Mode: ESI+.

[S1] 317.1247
105.0340 40 C7H5O+
149.0602 100 C9H9O2+ (C5H12O6 lost)
150.0632 10
152.0475 11
166.0636 12
167.0709 23 C9H11O3+ (C5H10O5 lost)
170.0580 8
178.0633 27
179.0347 12
181.0866 10 C10H13O3+ (C4H8O5 lost)
182.0578 57
183.0629 11
194.0583 61
195.0636 11
197.0815 56 C10H13O4+ (C4H8O4 lost)
209.0821 21 C11H13O4+ (C3H8O4 lost)
235.0970 8 C13H15O4+ (CH6O4 lost)
263.0928 9 C14H15O5+ (3 H2O lost)
Interpretation: Likely formula C14H20O8 ([M+H]+, ion C14H21O8+). A better scan would help confirm this. Estimated probability 0.77. Retention time: 2.5 min.

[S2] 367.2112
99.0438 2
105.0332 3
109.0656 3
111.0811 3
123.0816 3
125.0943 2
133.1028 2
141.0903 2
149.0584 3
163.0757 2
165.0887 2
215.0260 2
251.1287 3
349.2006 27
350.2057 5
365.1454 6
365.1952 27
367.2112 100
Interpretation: Best ion formula, uncertain: C18H32NaO6+. Retention time: 3.8 min.

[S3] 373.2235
95.0856 10 C7H11+
107.0858 11 C8H11+
109.1015 70 C8H13+
119.0858 15 C9H11+
121.1021 9 C9H13+
123.0813 13 C8H11O+
123.1180 12 C9H15+
133.1024 16 C10H13+
135.1174 100 C10H15+
136.1208 9
137.0967 30 C9H13O+
149.1333 12 C11H17+
151.1134 22 C10H15O+
151.1492 27 C11H19+
153.1288 10 C10H17O+
175.1492 48 C13H19+ (C6H14O7 lost)
193.1595 85 C13H21O+ (C6H12O6 lost)
211.1702 74 C13H23O2+ (C6H10O5 lost)
Interpretation: Likely formula C19H32O7 ([M+H]+, ion C19H33O7+). Likely class: Fatty Acyls. Estimated probability 0.97. Retention time: 3.6 min.
Candidates for C19H32O7 [M+H]+, with the chance of each: CC1=CC(=O)CC(C)(C)C1CCC(C)OC1OC(CO)C(O)C(O)C1O 0.12 | not listed 0.88

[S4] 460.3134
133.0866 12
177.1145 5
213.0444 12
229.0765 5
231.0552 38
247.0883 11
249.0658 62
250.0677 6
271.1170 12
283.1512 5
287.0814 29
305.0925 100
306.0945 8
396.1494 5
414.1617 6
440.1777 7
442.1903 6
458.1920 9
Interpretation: Best ion formula, uncertain: C20H46NO10+. A better scan would help confirm this. Some main peaks are unassigned, so the spectrum may be mixed. Retention time: 3.0 min.

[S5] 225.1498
91.0546 17 C7H7+ (C6H14O3 lost)
93.0701 12 C7H9+ (C6H12O3 lost)
95.0860 14 C7H11+ (C6H10O3 lost)
97.0644 15 C6H9O+ (C7H12O2 lost)
99.0437 15 C5H7O2+ (C8H14O lost)
105.0695 24 C8H9+ (C5H12O3 lost)
107.0854 14 C8H11+ (C5H10O3 lost)
109.1007 16 C8H13+ (C5H8O3 lost)
121.0658 19 C8H9O+ (C5H12O2 lost)
123.0811 28 C8H11O+ (C5H10O2 lost)
135.0803 23 C9H11O+ (C4H10O2 lost)
137.0966 11 C9H13O+ (C4H8O2 lost)
149.0976 46 C10H13O+ (C3H8O2 lost)
150.1037 18
171.0335 19
189.0431 11
189.1258 12 C13H17O+ (2 H2O lost)
207.1392 100 C13H19O2+ (H2O lost)
Interpretation: Likely formula C13H20O3 ([M+H]+, ion C13H21O3+). A better scan would help confirm this. Estimated probability 0.91. Retention time: 3.5 min.

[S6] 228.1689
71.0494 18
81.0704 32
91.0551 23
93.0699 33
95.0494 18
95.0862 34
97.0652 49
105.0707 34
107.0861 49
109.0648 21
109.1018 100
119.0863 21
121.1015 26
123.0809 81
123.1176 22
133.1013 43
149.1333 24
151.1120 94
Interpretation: Likely formula C13H22O3 ([M+H]+, ion C13H23O3+). The selected precursor is its M+1 isotope peak. Estimated probability 0.74. Retention time: 3.3 min.

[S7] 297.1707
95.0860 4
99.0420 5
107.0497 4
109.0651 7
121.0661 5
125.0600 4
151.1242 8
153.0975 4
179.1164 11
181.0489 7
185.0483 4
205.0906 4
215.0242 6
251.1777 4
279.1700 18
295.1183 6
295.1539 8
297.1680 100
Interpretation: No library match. Formula: undetermined. By mass alone: 151.1242 C9H15N2+. Retention time: 2.9 min.

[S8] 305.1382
95.0860 3 C7H11+
105.0341 5 C7H5O+
107.0850 3
109.0663 4 C7H9O+ (C8H13NaO4 lost)
135.0811 4 C9H11O+ (C6H11NaO4 lost)
137.0974 5 C9H13O+ (C6H9NaO4 lost)
139.0771 4 C8H11O2+ (C7H11NaO3 lost)
145.1006 3
147.1176 4 C11H15+ (C4H7NaO5 lost)
149.0971 3 C10H13O+ (C5H9NaO4 lost)
159.1194 4
179.0038 3
197.0113 4
215.0237 6
217.0763 4
245.0680 3
303.1249 4
305.1386 100 C15H22NaO5+ (precursor)
Interpretation: Best ion formula, uncertain: C15H22NaO5+. A better scan would help confirm this. Estimated probability 0.61. Retention time: 3.9 min.

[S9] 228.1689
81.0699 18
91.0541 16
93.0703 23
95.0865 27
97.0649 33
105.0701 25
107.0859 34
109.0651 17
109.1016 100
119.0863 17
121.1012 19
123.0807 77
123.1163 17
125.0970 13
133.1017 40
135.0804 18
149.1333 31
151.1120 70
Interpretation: Likely formula C13H22O3 ([M+H]+, ion C13H23O3+). The selected precursor is its M+1 isotope peak. Estimated probability 0.74. Retention time: 3.4 min.

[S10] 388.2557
87.0446 6 C4H7O2+
89.0600 94 C4H9O2+ (*CCOCCO)
95.0862 4 C7H11+
107.0712 5 C4H11O3+ (*OCCOCCO)
109.0628 6
123.0439 4 C7H7O2+
123.0802 6 C8H11O+
133.0865 100 C6H13O3+ (*CCOCCOCCO)
134.0895 5
135.0829 6
137.0975 13 C9H13O+
149.0593 5 C9H9O2+
149.1002 4
177.1120 20 C8H17O4+ (*CCOCCOCCOCCO)
205.0899 5
371.2305 13 C16H35O9+ (NH3 lost)
372.2337 6
386.2184 4
Interpretation: [M+NH4]+ of C16H34O9, probably Octaethylene glycol, OCCOCCOCCOCCOCCOCCOCCOCCO. Likely class: Organooxygen compounds. Estimated probability 0.85. Retention time: 2.9 min.
Candidates for C16H34O9 [M+NH4]+, with the chance of each: Octaethylene glycol, OCCOCCOCCOCCOCCOCCOCCOCCO 0.85 | not listed 0.15

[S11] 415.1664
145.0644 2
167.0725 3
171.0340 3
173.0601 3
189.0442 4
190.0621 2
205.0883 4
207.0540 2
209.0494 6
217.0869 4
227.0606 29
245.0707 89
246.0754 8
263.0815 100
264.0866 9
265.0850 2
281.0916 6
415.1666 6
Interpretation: Best ion formula, uncertain: C30H23O2+. Possibly formed in the source. Some main peaks are unassigned, so the spectrum may be mixed. Retention time: 3.6 min.

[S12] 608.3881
89.0600 18 C4H9O2+
103.0397 5 C4H7O3+
133.0859 28 C6H13O3+
177.1133 12 C8H17O4+
181.0510 16 C9H9O4+
267.1584 100 C15H23O4+
268.1619 12
285.1323 6 C14H21O6+
291.1266 5
319.1109 9
347.1489 7
349.1632 9
351.1791 7
363.1473 6 C12H27O12+
365.1423 14
365.1947 5
367.1756 10
367.2113 9
Interpretation: Tentatively HO-PEG13-OH, OCCOCCOCCOCCOCCOCCOCCOCCOCCOCCOCCOCCOCCO (C26H54O14, [M+NH4]+). Estimated probability 0.66. Retention time: 3.4 min.
Candidates for C26H54O14 [M+NH4]+, with the chance of each: HO-PEG13-OH, OCCOCCOCCOCCOCCOCCOCCOCCOCCOCCOCCOCCOCCO 0.66 | not listed 0.34

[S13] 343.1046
95.0499 3
97.0280 3
105.0335 13 C7H5O+
123.0445 2
140.0471 10
153.0557 7 C8H9O3+ (C7H10O6 lost)
155.0702 4
163.0754 11 C10H11O2+ (C5H8O7 lost)
171.0660 4 C8H11O4+ (C7H8O5 lost)
181.0506 100 C9H9O4+ (C6H10O5 lost)
182.0539 8
199.0617 2
341.1951 5
Interpretation: Tentatively COc1cc(C(=O)OCC2OC(O)C(O)C(O)C2O)cc(OC)c1O or a related isomer (C15H20O10, [M+H-H2O]+). Likely class: Tannins. Estimated probability 0.54. Retention time: 3.3 min.
Candidates, with the chance of each: COc1cc(C(=O)OCC2OC(O)C(O)C(O)C2O)cc(OC)c1O as [M+H-H2O]+ 0.54 | Benzoic acid + 1O, 2MeO, O-Hex, COc1cc(C(=O)OC2OC(CO)C(O)C(O)C2O)cc(OC)c1O as [M+H-H2O]+ 0.09 | COc1cc2cc(OC)c1OC1OC(COC2=O)C(O)C(O)C1O as [M+H]+ 0.03 | not listed 0.34

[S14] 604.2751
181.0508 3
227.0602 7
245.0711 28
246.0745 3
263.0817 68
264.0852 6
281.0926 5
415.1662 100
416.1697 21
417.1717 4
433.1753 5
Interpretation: Likely formula C30H39N5O7 ([M+Na]+, ion C30H39N5NaO7+). This ion alone may not settle the call. Estimated probability 0.78. Retention time: 3.6 min.

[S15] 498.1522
115.0396 3
133.0496 3
153.0550 19 C8H9O3+
154.0618 7
167.0710 4
170.0577 6
185.0815 100 C9H13O4+
186.0844 8
194.0583 4
197.0815 6 C10H13O4+
209.0816 8 C11H13O4+
227.0928 7
251.1260 5
259.0663 4
263.0936 3
268.0711 5
281.1026 4
403.0947 5
Interpretation: Best ion formula, uncertain: C19H29N3NaO9S+. This ion alone may not settle the call. Estimated probability 0.81. Retention time: 2.5 min.

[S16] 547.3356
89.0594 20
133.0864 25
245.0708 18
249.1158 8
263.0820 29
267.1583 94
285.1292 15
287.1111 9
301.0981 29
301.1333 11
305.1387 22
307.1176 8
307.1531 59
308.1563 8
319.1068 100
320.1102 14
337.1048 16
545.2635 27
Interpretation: Best ion formula, uncertain: C24H51O13+. A better scan would help confirm this. Some main peaks are unassigned, so the spectrum may be mixed. Retention time: 3.3 min.

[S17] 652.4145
87.0438 5 C4H7O2+
89.0600 53 C4H9O2+
133.0864 100 C6H13O3+
134.0897 6
175.0972 5 C8H15O4+
177.1134 39 C8H17O4+
221.1410 10
307.1533 12 C17H23O5+
337.1064 65
337.1646 5 C18H25O6+
338.1100 12
353.1942 5
367.2103 7
369.2278 6
393.1876 6
635.3892 22 C28H59O15+ (NH3 lost)
636.3916 7
652.4146 13 C28H62NO15+ (precursor)
Interpretation: Tentatively HO-PEG14-OH, OCCOCCOCCOCCOCCOCCOCCOCCOCCOCCOCCOCCOCCOCCO (C28H58O15, [M+NH4]+). A better scan would help confirm this. Estimated probability 0.65. Retention time: 3.5 min.
Candidates for C28H58O15 [M+NH4]+, with the chance of each: HO-PEG14-OH, OCCOCCOCCOCCOCCOCCOCCOCCOCCOCCOCCOCCOCCOCCO 0.65 | not listed 0.35

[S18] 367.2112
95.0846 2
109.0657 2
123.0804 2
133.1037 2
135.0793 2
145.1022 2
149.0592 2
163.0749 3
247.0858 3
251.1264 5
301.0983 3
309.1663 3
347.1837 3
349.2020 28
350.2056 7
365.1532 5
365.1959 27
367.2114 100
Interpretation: Best ion formula, uncertain: C18H32NaO6+. Retention time: 3.8 min.

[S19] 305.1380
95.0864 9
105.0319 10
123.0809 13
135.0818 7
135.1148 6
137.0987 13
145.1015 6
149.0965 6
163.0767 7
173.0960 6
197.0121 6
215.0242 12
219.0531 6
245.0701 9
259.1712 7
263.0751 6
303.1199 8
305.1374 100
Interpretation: Best ion formula, uncertain: C15H22NaO5+. A better scan would help confirm this. Retention time: 3.8 min.

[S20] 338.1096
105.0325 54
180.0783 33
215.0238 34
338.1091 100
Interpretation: Tentatively Diethylene glycol dibenzoate, O=C(OCCOCCOC(=O)c1ccccc1)c1ccccc1 (C18H18O5, [M+Na]+). The selected precursor is its M+1 isotope peak. Estimated probability 0.56. Retention time: 2.6 min.

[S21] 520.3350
87.0439 4 C4H7O2+
89.0600 71 C4H9O2+ (*CCOCCO)
131.0692 4
133.0863 100 C6H13O3+ (*CCOCCOCCO)
134.0901 7
177.1132 32 C8H17O4+ (*CCOCCOCCOCCO)
221.1378 6 C10H21O5+ (*CCOCCOCCOCCOCCO)
265.1076 4 C14H17O5+
265.1412 5 C15H21O4+
267.1569 4
279.1224 4 C15H19O5+
281.1385 6 C15H21O5+
291.1230 5
295.1506 4
337.1049 4
503.3098 20 C22H47O12+ (NH3 lost)
504.3123 5
517.2201 6
Interpretation: [M+NH4]+ of C22H46O12, probably undecaethylene glycol, OCCOCCOCCOCCOCCOCCOCCOCCOCCOCCOCCO. Likely class: Organooxygen compounds. Estimated probability 0.83. Retention time: 3.2 min.
Candidates for C22H46O12 [M+NH4]+, with the chance of each: undecaethylene glycol, OCCOCCOCCOCCOCCOCCOCCOCCOCCOCCOCCO 0.83 | not listed 0.17

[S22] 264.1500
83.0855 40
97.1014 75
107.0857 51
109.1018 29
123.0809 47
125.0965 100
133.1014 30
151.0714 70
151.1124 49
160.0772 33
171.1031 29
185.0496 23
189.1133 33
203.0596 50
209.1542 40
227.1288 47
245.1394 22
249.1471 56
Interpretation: Best ion formula, uncertain: C12H23O6+. The selected precursor is its M+1 isotope peak. Estimated probability 0.54. Retention time: 3.4 min.

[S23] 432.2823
87.0450 3
89.0598 74 C4H9O2+ (*CCOCCO)
90.0652 5
107.0707 3
131.0692 2
133.0862 100 C6H13O3+ (*CCOCCOCCO)
134.0901 6
177.1129 36 C8H17O4+ (*CCOCCOCCOCCO)
178.1141 3
221.1400 6 C10H21O5+ (*CCOCCOCCOCCOCCO)
231.0551 4
249.0618 4
265.1656 2
283.1729 3
327.2017 2
371.2274 2
415.2561 16 C18H39O10+ (NH3 lost)
Interpretation: [M+NH4]+ of C18H38O10, probably Nonaethylene glycol, OCCOCCOCCOCCOCCOCCOCCOCCOCCO. Likely class: Organooxygen compounds. Estimated probability 0.86. Retention time: 3.0 min.
Candidates for C18H38O10 [M+NH4]+, with the chance of each: Nonaethylene glycol, OCCOCCOCCOCCOCCOCCOCCOCCOCCO 0.86 | not listed 0.14

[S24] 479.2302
107.0494 100 C7H7O+
108.0531 6
121.0648 4 C8H9O+
131.0504 4
133.0651 26 C9H9O+
145.0648 5 C10H9O+
147.0809 14 C10H11O+
149.0609 7 C9H9O2+
157.0658 3
161.0972 8 C11H13O+
173.0605 6 C11H9O2+
173.0968 3
187.1124 28 C13H15O+
188.1171 5
269.1050 2
281.1552 17 C19H21O2+ (C6H14O7 lost)
282.1588 3
299.1661 3
Interpretation: Tentatively OCC1OC(OC(CCc2ccc(O)cc2)CC(O)CCc2ccc(O)cc2)C(O)C(O)C1O or a related isomer (C25H34O9, [M+H]+). Likely class: Diarylheptanoids. Estimated probability 0.51. Retention time: 3.6 min.
Candidates for C25H34O9 [M+H]+, with the chance of each: OCC1OC(OC(CCc2ccc(O)cc2)CC(O)CCc2ccc(O)cc2)C(O)C(O)C1O 0.32 | OCC1OC(OC(CCc2ccc(O)cc2)C(O)CCCc2ccc(O)cc2)C(O)C(O)C1O 0.04 | not listed 0.64

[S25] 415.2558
89.0598 100 C4H9O2+ (*CCOCCO)
90.0648 5
133.0865 92 C6H13O3+ (*CCOCCOCCO)
134.0922 5
149.0637 7
159.0677 5
177.1131 14 C8H17O4+ (*CCOCCOCCOCCO)
213.0413 4
216.1242 5
231.0537 6
239.1260 10
241.1009 4
247.0941 4
249.0644 11
257.0730 4
259.0875 4
413.2130 16
415.2503 5 C18H39O10+ (precursor)
Interpretation: [M+H]+ of C18H38O10, probably Nonaethylene glycol, OCCOCCOCCOCCOCCOCCOCCOCCOCCO. Estimated probability 0.80. Retention time: 3.0 min.
Candidates for C18H38O10 [M+H]+, with the chance of each: Nonaethylene glycol, OCCOCCOCCOCCOCCOCCOCCOCCOCCO 0.80 | not listed 0.20

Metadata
Organism: Homo sapiens
Instrument: maXis
Study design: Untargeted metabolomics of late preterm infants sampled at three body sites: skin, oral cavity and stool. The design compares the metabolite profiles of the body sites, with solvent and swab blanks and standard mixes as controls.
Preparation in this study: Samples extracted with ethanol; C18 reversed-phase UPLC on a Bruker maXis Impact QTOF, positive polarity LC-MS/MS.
Method: C18 RP-UPLC maXis Impact positive mode
Material: oral cavity swab
Clinical group: healthy late preterm infant
Keywords: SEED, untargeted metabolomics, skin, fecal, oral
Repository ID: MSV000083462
